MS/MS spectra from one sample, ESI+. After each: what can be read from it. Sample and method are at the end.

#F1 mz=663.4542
57.071 20 C4H9+
73.029 5
74.097 5
89.060 5
217.200 19
327.078 37
383.141 51
439.138 5
439.203 62 C26H32O4P+
495.266 100 C30H40O4P+ (loss of C12H24)
551.328 33
607.385 4
-> [M+H]+ of C42H63O4P; probably Tris(2,4-di-tert-butylphenyl)phosphate, CC(C)(C)c1ccc(OP(=O)(Oc2ccc(C(C)(C)C)cc2C(C)(C)C)Oc2ccc(C(C)(C)C)cc2C(C)(C)C)c(C(C)(C)C)c1 or a near isomer. Likely class: Organic phosphoric acids and derivatives. Retention time: 14.4 min.
Chance of each structure for C42H63O4P [M+H]+: Tris(2,4-di-tert-butylphenyl)phosphate, CC(C)(C)c1ccc(OP(=O)(Oc2ccc(C(C)(C)C)cc2C(C)(C)C)Oc2ccc(C(C)(C)C)cc2C(C)(C)C)c(C(C)(C)C)c1: 0.30 | tris(3,5-ditert-butylphenyl) phosphate, CC(C)(C)c1cc(OP(=O)(Oc2cc(C(C)(C)C)cc(C(C)(C)C)c2)Oc2cc(C(C)(C)C)cc(C(C)(C)C)c2)cc(C(C)(C)C)c1: 0.05 | tris[2-(2,4,4-trimethylpentan-2-yl)phenyl] phosphate, CC(C)(C)CC(C)(C)c1ccccc1OP(=O)(Oc1ccccc1C(C)(C)CC(C)(C)C)Oc1ccccc1C(C)(C)CC(C)(C)C: 0.05 | other: 0.60

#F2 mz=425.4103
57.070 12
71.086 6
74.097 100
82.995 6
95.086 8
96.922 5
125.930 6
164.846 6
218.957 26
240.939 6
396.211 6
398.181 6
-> Ranked ion formulas (unconfirmed): C26H53N2O2+ (score 0.61, explains 46%). If right, neutral C26H52N2O2, [M+H]+. If C26H53N2O2+: peaks explained: 95.086 C7H11+, 74.097 C4H12N+, 71.086 C5H11+, 57.070 C4H9+. Retention time: 14.4 min.

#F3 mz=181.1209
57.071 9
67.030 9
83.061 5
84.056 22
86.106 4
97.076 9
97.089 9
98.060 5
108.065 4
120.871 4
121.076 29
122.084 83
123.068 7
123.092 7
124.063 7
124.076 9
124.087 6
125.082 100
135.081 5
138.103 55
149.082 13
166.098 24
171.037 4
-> By mass alone: 166.098 C8H12N3O+, 149.082 C6H13O4+, 138.103 C7H12N3+, 135.081 C9H11O+, 125.082 C5H9N4+, 124.087 C6H10N3+, 124.076 C7H10NO+, 121.076 C7H9N2+, 84.056 C3H6N3+, 57.071 C4H9+. Retention time: 14.8 min.

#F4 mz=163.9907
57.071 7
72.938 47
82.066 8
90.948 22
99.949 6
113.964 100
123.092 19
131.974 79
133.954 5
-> Reads as inorganic or metal-containing ion. Retention time: 14.5 min.

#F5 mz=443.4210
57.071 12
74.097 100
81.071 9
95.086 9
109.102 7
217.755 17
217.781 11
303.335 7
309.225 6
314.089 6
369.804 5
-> Ranked ion formulas (unconfirmed): C26H55N2O3+ (score 0.49, explains 47%). By mass alone: 109.102 C8H13+, 95.086 C7H11+, 81.071 C6H9+, 74.097 C4H12N+. Retention time: 14.4 min.

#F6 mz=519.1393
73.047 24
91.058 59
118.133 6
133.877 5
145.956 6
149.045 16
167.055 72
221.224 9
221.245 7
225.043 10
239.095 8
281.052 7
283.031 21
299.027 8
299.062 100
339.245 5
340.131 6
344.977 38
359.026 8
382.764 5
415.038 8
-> Reads as siloxane background ion. Retention time: 15.1 min.

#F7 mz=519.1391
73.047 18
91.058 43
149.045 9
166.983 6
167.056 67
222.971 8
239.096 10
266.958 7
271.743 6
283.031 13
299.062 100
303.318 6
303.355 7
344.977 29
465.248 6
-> Reads as siloxane background ion. Retention time: 14.4 min.

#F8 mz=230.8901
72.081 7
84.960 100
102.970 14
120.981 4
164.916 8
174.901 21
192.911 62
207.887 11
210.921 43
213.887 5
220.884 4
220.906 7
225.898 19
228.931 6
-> Reads as inorganic or metal-containing ion. Retention time: 14.5 min.

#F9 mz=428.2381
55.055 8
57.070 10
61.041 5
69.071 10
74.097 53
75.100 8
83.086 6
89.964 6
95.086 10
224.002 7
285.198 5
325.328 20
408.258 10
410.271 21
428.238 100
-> By mass alone: 95.086 C7H11+, 83.086 C6H11+, 74.097 C4H12N+, 69.071 C5H9+, 57.070 C4H9+, 55.055 C4H7+. Retention time: 14.4 min.

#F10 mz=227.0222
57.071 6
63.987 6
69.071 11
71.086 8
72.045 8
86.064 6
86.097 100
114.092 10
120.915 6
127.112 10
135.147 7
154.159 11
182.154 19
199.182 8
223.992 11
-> By mass alone: 72.045 C3H6NO+, 71.086 C5H11+, 69.071 C5H9+. Retention time: 14.8 min.

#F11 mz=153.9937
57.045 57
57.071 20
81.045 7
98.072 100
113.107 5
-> No confident match or formula. Retention time: 14.5 min.

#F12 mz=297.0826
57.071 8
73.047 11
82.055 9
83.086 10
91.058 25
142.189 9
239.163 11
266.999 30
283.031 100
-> Probably not a sample metabolite as such: iron adduct ion, FeC10H25O4S+. Retention time: 14.4 min.

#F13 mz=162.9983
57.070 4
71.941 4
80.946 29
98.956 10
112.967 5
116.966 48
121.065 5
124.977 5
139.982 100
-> Reads as inorganic or metal-containing ion. Retention time: 14.5 min.

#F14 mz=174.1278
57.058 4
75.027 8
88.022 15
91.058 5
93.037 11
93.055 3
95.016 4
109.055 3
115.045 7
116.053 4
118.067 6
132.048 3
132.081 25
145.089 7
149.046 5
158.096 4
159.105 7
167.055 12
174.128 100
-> [M+H]+ of C12H15N; best candidate, uncertain: 2,2,4-Trimethyl-1,2-dihydroquinoline, CC1=CC(C)(C)Nc2ccccc21. Retention time: 15.1 min.

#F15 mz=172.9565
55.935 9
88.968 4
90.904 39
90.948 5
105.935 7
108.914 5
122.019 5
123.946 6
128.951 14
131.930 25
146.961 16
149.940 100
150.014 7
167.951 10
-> Reads as inorganic or metal-containing ion. Retention time: 14.5 min.

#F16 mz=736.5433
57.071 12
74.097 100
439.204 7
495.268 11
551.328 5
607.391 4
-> By mass alone: 74.097 C4H12N+, 57.071 C4H9+. Retention time: 14.4 min.

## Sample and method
Acquired on: Q Exactive HF
Study design: Exo-metabolomics of culture supernatant from iron oxidizing bacteria, compared with medium blanks. Supernatants were solid phase extracted and analysed by untargeted LC-MS/MS.
Sample: run type: blank
Data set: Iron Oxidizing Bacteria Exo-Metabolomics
Keywords: Non-targeted Metabolomics, Iron Oxidizing Bacteria, Exo-Metabolome
